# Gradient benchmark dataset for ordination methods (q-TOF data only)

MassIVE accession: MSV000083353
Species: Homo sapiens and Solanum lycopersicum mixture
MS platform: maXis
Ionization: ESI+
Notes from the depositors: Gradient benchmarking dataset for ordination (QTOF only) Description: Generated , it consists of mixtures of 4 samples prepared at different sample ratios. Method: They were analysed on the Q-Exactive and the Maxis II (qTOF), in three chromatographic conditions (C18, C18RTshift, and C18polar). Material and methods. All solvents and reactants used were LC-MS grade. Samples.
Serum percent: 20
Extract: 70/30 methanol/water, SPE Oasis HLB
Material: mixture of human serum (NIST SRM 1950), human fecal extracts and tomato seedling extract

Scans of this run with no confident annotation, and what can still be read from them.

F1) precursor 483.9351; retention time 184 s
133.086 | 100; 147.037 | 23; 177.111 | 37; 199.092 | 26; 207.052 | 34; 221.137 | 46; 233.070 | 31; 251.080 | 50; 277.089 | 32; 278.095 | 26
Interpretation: Fragments with one fitting formula: 133.086 C6H13O3+.

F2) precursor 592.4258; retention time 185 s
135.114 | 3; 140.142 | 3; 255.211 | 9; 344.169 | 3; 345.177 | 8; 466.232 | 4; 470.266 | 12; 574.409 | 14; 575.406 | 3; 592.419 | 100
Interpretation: Best ion formula, uncertain: C34H58NO7+.

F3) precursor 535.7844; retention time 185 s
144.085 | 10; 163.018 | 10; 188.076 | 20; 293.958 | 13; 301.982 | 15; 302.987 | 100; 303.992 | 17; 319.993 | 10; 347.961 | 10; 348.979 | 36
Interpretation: Unknown.

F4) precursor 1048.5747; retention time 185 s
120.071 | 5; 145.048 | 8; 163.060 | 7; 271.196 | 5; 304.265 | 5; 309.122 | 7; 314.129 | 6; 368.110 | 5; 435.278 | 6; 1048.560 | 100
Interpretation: Best ion formula, uncertain: C51H86NO21+. This scan alone may not settle the call.

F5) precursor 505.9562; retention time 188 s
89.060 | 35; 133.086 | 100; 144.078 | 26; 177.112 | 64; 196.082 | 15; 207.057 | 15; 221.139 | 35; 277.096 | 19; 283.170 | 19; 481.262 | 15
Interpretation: Fragments with one fitting formula: 133.086 C6H13O3+, 89.060 C4H9O2+.

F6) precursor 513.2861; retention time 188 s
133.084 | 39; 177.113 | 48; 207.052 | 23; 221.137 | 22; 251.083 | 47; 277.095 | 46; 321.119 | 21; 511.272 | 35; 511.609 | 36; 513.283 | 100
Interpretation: Not annotated.

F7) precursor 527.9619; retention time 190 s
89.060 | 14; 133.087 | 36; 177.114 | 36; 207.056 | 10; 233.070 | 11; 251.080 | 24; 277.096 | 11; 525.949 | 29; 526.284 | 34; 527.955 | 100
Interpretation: Fragments with one fitting formula: 133.087 C6H13O3+, 89.060 C4H9O2+.

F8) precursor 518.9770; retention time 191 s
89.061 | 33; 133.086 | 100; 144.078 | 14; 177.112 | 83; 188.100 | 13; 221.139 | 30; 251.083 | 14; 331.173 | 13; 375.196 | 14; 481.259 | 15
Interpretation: Fragments with one fitting formula: 133.086 C6H13O3+.

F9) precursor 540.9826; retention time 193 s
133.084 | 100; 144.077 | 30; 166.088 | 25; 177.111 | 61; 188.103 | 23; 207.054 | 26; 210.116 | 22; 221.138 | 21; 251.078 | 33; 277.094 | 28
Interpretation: Fragments with one fitting formula: 144.077 C5H10N3O2+.

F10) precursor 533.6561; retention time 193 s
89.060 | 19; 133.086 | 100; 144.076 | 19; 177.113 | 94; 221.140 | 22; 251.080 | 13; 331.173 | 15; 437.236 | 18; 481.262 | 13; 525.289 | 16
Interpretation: Fragments with one fitting formula: 133.086 C6H13O3+, 89.060 C4H9O2+.

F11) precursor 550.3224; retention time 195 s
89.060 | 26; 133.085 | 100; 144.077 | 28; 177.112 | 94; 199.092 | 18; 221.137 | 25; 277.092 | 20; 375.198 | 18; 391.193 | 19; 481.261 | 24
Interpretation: Fragments with one fitting formula: 144.077 C5H10N3O2+, 89.060 C4H9O2+.

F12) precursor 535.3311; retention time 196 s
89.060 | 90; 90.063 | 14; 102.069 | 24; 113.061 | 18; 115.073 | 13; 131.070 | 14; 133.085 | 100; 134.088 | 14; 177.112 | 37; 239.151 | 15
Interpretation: Fragments with one fitting formula: 89.060 C4H9O2+.

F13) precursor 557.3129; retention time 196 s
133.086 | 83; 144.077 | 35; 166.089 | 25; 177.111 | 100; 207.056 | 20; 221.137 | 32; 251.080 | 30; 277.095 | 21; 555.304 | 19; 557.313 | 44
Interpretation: Fragments with one fitting formula: 144.077 C5H10N3O2+, 133.086 C6H13O3+.

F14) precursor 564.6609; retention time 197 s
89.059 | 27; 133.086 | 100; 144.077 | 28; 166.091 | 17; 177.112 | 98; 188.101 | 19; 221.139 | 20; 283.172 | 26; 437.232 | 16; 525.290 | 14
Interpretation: Fragments with one fitting formula: 144.077 C5H10N3O2+, 133.086 C6H13O3+.

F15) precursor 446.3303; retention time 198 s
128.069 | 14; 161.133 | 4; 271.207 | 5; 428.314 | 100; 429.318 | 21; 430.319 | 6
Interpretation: Composition C27H44NO4+; not identified further. This scan alone may not settle the call.

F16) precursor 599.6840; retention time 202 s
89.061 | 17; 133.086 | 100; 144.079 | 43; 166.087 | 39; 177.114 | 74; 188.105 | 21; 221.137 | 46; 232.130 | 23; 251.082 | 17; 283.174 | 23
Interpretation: Fragments with one fitting formula: 166.087 C9H12NO2+, 133.086 C6H13O3+.

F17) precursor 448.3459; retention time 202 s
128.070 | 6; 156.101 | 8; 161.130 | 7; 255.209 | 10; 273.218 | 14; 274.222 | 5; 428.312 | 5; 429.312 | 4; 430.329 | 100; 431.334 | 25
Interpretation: Composition C27H46NO4+; not identified further. This scan alone may not settle the call.

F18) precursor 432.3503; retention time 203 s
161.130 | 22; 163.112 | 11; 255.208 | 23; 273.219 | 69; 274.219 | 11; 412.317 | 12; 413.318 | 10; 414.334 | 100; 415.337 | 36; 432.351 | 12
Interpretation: Composition C27H46NO3+; not identified further. This scan alone may not settle the call.

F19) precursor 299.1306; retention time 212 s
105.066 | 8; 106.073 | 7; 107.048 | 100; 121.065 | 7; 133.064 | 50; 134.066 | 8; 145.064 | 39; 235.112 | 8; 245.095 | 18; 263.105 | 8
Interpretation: Composition C18H19O4+; not identified further. This scan alone may not settle the call.

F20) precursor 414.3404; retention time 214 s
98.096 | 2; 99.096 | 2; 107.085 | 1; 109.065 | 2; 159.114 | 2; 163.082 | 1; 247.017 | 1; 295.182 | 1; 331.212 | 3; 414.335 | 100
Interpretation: Best ion formula, uncertain: C27H44NO2+.

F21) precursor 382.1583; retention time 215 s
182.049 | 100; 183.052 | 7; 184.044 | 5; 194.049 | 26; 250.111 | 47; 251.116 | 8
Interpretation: [M+H]+ of C16H23N5O4S, probably CSc1nc(NCC=C(C)C)c2ncn(C3OC(CO)C(O)C3O)c2n1. Class: Purine nucleosides. Estimated probability 0.74.
Candidates for C16H23N5O4S [M+H]+, with the chance of each: CSc1nc(NCC=C(C)C)c2ncn(C3OC(CO)C(O)C3O)c2n1 (0.74) | other (0.26)
Annotated peaks: 250.111: C10H20NO4S+

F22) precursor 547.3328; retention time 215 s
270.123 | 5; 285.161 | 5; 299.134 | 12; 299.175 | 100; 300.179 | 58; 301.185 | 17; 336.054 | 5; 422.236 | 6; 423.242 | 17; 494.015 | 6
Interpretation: Ion C32H43N4O4+, likely [M+H]+ of C32H42N4O4; structure open. Class: Tetrapyrroles and derivatives. This scan alone may not settle the call. Estimated probability 0.75.
Annotated peaks: 299.175: C18H23N2O2+ | 300.179: C13H24N4O4+• | 423.242: C29H31N2O+

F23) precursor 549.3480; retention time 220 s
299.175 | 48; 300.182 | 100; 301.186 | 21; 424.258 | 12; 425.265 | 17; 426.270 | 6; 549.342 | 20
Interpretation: Ion C32H45N4O4+, likely [M+H]+ of C32H44N4O4; structure open. Class: Tetrapyrroles and derivatives. This scan alone may not settle the call. Estimated probability 0.88.
Annotated peaks: 299.175: C18H23N2O2+ | 300.182: C18H24N2O2+• | 424.258: C25H34N3O3+ | 549.342: C32H45N4O4+ (precursor)

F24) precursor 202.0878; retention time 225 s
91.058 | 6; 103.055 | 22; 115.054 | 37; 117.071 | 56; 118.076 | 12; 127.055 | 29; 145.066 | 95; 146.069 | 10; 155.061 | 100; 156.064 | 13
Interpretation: Best ion formula, uncertain: C12H12NO2+. This ion alone may not settle the call. Estimated probability 0.86.
Annotated peaks: 103.055: C8H7+ (loss of C4H5NO2) | 115.054: C9H7+ (loss of C3H5NO2) | 117.071: C9H9+ (loss of C3H3NO2) | 127.055: C10H7+ (loss of C2H5NO2) | 145.066: C10H9O+ (loss of C2H3NO)

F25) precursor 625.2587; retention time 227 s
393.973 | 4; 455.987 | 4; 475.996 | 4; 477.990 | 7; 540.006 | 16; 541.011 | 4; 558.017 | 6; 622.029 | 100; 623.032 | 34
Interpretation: Best ion formula, uncertain: C36H37N2O8+. Some main peaks are unassigned, so the spectrum may be mixed.

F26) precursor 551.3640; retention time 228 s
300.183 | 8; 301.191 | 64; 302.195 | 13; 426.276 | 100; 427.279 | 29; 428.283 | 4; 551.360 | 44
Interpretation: Best ion formula, uncertain: C32H47N4O4+. Estimated probability 0.50.
Annotated peaks: 301.191: C18H25N2O2+ | 426.276: C25H36N3O3+ | 551.360: C32H47N4O4+ (precursor)

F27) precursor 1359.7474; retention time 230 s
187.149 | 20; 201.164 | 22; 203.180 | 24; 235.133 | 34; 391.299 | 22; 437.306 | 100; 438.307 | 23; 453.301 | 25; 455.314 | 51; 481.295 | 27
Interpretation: No confident match or formula.

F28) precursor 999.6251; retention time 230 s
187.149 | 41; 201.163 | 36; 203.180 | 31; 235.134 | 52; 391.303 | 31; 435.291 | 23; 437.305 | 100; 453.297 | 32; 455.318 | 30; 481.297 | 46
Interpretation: No confident match or formula.

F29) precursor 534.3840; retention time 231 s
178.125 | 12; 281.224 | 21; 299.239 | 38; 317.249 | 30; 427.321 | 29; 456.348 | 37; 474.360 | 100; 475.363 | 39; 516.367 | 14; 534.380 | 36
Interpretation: Composition C31H52NO6+; not identified further. Class: Steroids and steroid derivatives. This scan alone may not settle the call. Estimated probability 0.97.
Annotated peaks: 427.321: C28H43O3+ | 456.348: C29H46NO3+ (loss of C2H6O3) | 474.360: C29H48NO4+ (loss of C2H4O2) | 516.367: C31H50NO5+ (loss of H2O) | 534.380: C31H52NO6+ (precursor)

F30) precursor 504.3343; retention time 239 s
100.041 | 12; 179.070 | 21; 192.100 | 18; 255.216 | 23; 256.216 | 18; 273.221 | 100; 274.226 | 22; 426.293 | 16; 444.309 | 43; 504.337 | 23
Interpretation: Best ion formula, uncertain: C27H47NNaO6+. Estimated probability 0.54.
Annotated peaks: 179.070: C10H11O3+ | 192.100: C9H15NNaO2+ | 273.221: C19H29O+ | 444.309: C25H43NNaO4+ (loss of C2H4O2)
